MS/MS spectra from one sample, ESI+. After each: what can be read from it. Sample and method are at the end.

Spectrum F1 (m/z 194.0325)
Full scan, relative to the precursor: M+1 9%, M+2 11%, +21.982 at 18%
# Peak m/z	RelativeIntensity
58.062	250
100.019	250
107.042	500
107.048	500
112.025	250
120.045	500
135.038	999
Ion formula C6H9KN3O2+; adduct and structure open. Another ion of the same compound would help confirm this. Much of the strong signal is not assigned to this ion. Eluted at 389 s.

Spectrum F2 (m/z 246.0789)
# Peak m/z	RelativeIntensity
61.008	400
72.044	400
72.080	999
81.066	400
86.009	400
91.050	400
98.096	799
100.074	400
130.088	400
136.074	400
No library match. No formula scored well. By mass alone: 130.088 C6H12NO2+, 98.096 C6H12N+, 72.080 C4H10N+, 72.044 C3H6NO+. Eluted at 389 s.

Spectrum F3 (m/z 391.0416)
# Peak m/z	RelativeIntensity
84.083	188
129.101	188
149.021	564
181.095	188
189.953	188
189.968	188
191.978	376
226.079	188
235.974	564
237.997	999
Reads as inorganic or metal-containing ion. A better scan would help confirm this. Eluted at 389 s.

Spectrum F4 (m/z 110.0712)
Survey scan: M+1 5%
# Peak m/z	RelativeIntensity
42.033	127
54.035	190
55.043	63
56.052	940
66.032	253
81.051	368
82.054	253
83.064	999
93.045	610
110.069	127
Ion formula C5H8N3+; adduct and structure open. A better scan would help confirm this. Much of the strong signal is not assigned to this ion. Eluted at 391 s.

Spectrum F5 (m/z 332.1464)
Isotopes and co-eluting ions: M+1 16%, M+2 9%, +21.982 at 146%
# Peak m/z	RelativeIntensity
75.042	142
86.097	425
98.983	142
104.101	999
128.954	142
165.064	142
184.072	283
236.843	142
Best ion formula, uncertain: C11H27NO8P+. A better scan would help confirm this. Much of the strong signal is not assigned to this ion. Eluted at 391 s.

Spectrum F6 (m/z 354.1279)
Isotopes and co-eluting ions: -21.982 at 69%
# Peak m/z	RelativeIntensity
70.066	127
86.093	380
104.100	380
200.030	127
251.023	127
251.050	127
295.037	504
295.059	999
Best ion formula, uncertain: C11H26NNaO8P+. Another ion of the same compound would help confirm this. Much of the strong signal is not assigned to this ion. Eluted at 391 s.

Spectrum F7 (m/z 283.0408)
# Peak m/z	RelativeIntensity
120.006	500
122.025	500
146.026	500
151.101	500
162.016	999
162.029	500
Tentatively n-monoacetylcystine, CC(=O)NC(CSSCC(N)C(=O)O)C(=O)O (C8H14N2O5S2, [M+H]+). A better scan would help confirm this. The spectrum may be mixed. Eluted at 392 s.
Annotated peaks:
- 146.026: C5H8NO2S+
- 122.025: C6H4NO2+
Ranked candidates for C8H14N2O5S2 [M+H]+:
- n-monoacetylcystine, CC(=O)NC(CSSCC(N)C(=O)O)C(=O)O: 0.53
- none of these: 0.47

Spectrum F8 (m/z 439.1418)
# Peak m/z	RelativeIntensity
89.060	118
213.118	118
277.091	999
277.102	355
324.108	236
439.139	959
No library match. No formula scored well. Mass differences fit C6H10O5 to 277.091. By mass alone: 89.060 C4H9O2+. Eluted at 392 s.

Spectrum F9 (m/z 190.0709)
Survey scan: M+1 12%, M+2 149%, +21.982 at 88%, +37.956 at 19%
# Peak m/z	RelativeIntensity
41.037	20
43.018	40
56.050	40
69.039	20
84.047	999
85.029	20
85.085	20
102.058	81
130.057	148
Ion formula C7H12NO5+; adduct and structure open. A better scan would help confirm this. Much of the strong signal is not assigned to this ion. Eluted at 393 s.

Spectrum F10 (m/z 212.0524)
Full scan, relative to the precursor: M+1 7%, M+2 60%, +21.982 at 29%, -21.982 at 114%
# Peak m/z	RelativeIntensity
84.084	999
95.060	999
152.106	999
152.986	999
Ion formula C7H11NNaO5+; adduct and structure open. Another ion of the same compound would help confirm this. Much of the strong signal is not assigned to this ion. Eluted at 393 s.

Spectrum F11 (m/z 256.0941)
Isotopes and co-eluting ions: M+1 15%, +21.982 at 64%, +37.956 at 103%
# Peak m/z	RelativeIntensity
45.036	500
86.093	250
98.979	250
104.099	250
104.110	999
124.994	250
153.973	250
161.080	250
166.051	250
Best ion formula, uncertain: C8H19NO6P+. Much of the strong signal is not assigned to this ion. Eluted at 393 s.

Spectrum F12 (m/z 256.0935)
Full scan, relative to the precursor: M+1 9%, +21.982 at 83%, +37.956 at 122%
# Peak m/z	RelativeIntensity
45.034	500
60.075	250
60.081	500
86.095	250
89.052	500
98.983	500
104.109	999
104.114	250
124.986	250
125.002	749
Ion formula C8H19NO6P+; adduct and structure open. Eluted at 394 s.
Annotated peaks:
- 98.983: H4O4P+
- 60.081: C3H10N+
- 45.034: C2H5O+
Ranked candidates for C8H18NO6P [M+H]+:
- C[N+](C)(C)CCOP(=O)([O-])OCC(=O)CO (in silico): 0.11
- CC(OP(=O)([O-])OCC[N+](C)(C)C)C(=O)O (in silico): 0.04
- C[N+](C)(C)CCOP(=O)([O-])OCCC(=O)O (in silico): 0.03
- none of these: 0.82

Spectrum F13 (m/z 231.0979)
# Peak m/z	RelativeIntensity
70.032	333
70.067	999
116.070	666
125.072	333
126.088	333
Best ion formula, uncertain: C9H15N2O5+. A better scan would help confirm this. Much of the strong signal is not assigned to this ion. The spectrum may be mixed. Eluted at 395 s.

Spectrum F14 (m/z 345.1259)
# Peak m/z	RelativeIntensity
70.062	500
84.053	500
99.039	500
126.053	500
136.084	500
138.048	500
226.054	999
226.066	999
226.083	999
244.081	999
C12H22N2NaO8+; most likely C12H22N2O8 as [M+Na]+. No structure assigned. Another ion of the same compound would help confirm this. Eluted at 396 s.
Annotated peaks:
- 226.066: C8H13NNaO5+
- 226.054: C6H12NO8+

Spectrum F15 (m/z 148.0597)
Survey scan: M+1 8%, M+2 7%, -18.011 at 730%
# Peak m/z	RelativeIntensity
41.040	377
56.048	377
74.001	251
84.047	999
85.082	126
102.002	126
Ion formula C5H10NO4+; adduct and structure open. Another ion of the same compound would help confirm this. Much of the strong signal is not assigned to this ion. Eluted at 396 s.

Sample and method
Organism or sample type: Homo sapiens
Instrument: ABI Sciex 6600 TripleTOF
Material: Cultured cells
Strain: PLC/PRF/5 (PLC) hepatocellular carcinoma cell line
Genotype: circLARP2 knockout
Run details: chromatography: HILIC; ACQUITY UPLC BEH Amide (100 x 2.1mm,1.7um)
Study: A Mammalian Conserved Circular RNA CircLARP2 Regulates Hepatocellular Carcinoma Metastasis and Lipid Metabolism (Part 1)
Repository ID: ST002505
